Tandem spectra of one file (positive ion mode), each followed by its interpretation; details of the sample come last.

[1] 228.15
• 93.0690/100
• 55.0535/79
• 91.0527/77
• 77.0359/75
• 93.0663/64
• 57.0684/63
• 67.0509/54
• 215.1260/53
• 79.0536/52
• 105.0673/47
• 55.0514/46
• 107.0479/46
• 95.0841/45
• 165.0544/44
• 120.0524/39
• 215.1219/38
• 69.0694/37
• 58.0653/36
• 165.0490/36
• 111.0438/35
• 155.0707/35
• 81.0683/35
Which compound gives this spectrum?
Low-mass fragments fit 58.0653 C3H8N+. Observed at 16.9 min.

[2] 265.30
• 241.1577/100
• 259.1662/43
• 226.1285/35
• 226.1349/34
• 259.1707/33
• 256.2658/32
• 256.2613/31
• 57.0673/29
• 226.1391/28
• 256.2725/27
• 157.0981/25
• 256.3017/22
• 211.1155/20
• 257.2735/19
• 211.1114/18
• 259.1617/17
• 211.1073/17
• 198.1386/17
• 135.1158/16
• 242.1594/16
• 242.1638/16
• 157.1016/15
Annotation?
No confident match or formula. Observed at 16.9 min.

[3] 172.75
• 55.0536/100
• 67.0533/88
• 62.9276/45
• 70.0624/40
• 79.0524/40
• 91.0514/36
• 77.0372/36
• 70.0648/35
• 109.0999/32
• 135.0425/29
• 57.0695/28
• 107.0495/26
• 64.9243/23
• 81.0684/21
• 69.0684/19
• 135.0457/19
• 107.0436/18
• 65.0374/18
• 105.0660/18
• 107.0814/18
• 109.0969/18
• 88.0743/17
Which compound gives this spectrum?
Not annotated. Observed at 16.9 min.

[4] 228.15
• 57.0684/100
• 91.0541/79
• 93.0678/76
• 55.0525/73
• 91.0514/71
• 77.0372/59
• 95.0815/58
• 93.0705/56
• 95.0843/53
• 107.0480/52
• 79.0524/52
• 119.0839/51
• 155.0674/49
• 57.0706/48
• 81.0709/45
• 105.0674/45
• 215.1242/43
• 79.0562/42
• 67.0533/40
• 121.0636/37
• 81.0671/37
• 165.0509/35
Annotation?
Low-mass fragments fit 91.0541 C7H7+. Possible markers: 91.0541 (benzyl or tropylium). Observed at 16.9 min.

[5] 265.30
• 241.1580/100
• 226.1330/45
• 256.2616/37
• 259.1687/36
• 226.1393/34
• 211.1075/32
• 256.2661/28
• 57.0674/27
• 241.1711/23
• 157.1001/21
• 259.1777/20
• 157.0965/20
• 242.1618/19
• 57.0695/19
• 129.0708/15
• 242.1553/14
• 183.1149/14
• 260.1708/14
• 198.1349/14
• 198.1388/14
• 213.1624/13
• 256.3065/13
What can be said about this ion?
Low-mass fragments fit 57.0695 C4H9+. Observed at 16.9 min.

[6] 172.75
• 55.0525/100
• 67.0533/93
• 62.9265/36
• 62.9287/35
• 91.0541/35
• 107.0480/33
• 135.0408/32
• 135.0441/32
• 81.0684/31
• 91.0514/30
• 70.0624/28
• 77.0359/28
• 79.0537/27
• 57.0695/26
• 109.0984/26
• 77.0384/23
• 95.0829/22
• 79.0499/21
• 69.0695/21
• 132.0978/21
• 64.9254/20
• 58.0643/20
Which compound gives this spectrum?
Unassigned. Observed at 16.9 min.

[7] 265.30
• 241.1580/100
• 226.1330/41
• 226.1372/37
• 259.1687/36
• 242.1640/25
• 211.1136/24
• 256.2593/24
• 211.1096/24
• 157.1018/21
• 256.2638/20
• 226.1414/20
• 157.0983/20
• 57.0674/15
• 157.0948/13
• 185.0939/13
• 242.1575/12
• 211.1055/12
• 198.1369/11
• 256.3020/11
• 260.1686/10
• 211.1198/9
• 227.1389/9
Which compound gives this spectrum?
No annotation. Observed at 16.9 min.

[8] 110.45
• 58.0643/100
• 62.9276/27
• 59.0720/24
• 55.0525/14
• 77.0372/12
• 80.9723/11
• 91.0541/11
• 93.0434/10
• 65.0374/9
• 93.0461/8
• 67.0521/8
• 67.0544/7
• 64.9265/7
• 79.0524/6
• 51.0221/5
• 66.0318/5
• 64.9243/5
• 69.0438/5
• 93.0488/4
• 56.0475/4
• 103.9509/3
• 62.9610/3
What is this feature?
No annotation. Observed at 16.9 min.

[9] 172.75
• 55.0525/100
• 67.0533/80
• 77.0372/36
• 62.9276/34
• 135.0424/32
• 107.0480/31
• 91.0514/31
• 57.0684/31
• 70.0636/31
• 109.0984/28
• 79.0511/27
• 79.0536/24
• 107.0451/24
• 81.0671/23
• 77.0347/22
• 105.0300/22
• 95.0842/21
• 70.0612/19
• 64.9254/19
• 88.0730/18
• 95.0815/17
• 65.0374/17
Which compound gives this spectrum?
No confident match or formula. Observed at 16.9 min.

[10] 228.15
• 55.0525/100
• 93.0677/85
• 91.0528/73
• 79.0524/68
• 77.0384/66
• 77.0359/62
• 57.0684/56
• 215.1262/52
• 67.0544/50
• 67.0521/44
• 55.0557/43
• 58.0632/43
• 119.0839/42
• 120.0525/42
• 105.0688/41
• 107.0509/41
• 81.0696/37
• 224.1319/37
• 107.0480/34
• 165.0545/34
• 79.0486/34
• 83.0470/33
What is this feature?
Low-mass fragments fit 81.0696 C6H9+, 77.0384 C6H5+, 67.0544 C5H7+. Observed at 16.9 min.

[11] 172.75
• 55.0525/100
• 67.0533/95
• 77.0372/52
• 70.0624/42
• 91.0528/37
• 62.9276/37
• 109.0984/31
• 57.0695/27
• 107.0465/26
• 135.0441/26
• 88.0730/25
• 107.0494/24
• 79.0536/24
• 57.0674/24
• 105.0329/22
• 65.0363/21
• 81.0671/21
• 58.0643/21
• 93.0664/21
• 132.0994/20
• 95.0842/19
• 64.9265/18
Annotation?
No annotation. Observed at 16.9 min.

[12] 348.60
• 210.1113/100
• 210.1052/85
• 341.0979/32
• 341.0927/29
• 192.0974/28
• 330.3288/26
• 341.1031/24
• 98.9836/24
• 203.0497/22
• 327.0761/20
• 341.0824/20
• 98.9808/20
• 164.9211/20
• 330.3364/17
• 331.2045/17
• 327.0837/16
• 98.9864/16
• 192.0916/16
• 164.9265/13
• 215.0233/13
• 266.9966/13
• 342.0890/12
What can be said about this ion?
Unknown. Observed at 16.9 min.

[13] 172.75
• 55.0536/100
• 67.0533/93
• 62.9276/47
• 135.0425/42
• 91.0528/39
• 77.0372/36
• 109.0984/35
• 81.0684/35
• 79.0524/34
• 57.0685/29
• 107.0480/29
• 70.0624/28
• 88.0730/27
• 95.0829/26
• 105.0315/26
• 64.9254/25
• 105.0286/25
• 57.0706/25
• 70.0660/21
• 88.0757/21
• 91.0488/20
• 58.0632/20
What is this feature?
Unassigned. Observed at 17.0 min.

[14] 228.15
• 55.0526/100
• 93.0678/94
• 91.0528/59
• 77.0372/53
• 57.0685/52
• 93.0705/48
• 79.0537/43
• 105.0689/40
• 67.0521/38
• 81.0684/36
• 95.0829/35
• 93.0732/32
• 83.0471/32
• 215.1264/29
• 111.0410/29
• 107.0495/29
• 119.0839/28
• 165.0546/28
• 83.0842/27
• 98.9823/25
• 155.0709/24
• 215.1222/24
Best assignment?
No annotation. Observed at 17.0 min.

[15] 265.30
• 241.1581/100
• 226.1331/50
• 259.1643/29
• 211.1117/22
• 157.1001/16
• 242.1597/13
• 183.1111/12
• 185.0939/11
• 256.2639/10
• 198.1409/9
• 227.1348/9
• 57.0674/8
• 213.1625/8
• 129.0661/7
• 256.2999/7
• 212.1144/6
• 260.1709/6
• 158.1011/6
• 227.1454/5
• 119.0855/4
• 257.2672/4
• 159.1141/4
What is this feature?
Unknown. Observed at 17.0 min.

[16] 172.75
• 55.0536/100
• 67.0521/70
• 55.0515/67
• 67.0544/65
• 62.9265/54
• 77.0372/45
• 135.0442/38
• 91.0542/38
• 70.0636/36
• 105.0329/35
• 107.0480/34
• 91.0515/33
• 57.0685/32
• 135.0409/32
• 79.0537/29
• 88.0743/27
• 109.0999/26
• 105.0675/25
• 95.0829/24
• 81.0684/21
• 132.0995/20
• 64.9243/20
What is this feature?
Unassigned. Observed at 17.0 min.

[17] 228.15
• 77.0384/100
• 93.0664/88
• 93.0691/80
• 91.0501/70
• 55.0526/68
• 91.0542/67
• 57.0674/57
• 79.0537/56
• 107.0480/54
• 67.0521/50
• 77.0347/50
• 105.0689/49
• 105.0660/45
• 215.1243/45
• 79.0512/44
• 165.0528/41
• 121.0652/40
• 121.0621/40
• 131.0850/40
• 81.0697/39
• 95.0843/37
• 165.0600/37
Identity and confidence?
Low-mass fragments fit 91.0542 C7H7+, 81.0697 C6H9+, 77.0384 C6H5+. Possible markers: 91.0542 (benzyl or tropylium). Observed at 17.0 min.

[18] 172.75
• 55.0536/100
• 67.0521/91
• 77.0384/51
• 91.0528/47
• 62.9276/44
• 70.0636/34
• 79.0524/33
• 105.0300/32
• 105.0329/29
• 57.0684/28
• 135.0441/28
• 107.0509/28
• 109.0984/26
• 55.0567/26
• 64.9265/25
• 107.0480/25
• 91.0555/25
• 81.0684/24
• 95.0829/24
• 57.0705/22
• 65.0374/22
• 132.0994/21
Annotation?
Unknown. Observed at 17.0 min.

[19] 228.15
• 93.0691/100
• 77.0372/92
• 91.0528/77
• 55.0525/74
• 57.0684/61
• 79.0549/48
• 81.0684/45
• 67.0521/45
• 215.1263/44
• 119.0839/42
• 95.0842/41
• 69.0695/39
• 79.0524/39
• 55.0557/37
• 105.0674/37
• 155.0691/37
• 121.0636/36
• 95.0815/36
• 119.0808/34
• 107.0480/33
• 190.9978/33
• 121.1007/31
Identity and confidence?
Low-mass fragments fit 69.0695 C5H9+. Observed at 17.0 min.

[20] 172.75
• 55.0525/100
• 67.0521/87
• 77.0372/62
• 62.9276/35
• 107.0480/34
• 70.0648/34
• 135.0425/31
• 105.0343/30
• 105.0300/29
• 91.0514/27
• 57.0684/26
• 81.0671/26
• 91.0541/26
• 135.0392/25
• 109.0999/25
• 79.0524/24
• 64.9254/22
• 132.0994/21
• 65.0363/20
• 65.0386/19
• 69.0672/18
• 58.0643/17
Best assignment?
No confident match or formula. Observed at 17.0 min.

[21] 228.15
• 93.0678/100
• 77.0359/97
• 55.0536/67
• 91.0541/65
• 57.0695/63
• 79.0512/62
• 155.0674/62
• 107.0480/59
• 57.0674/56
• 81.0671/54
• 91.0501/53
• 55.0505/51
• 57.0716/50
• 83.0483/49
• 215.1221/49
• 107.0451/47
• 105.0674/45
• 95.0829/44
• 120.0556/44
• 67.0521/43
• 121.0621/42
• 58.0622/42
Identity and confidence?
Low-mass fragments fit 120.0556 C6H6N3+, 91.0541 C7H7+, 57.0695 C4H9+. Possible markers: 91.0541 (benzyl or tropylium). Observed at 17.0 min.

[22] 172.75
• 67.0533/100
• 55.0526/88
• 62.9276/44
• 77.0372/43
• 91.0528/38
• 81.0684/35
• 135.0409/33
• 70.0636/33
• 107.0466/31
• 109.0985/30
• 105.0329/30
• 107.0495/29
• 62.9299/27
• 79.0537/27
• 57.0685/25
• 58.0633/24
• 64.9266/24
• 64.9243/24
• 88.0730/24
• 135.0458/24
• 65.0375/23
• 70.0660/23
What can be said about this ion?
Not annotated. Observed at 17.0 min.

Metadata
Organism listed for the study: Water
Sample: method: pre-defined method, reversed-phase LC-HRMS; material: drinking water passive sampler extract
Keywords: Network
Accession: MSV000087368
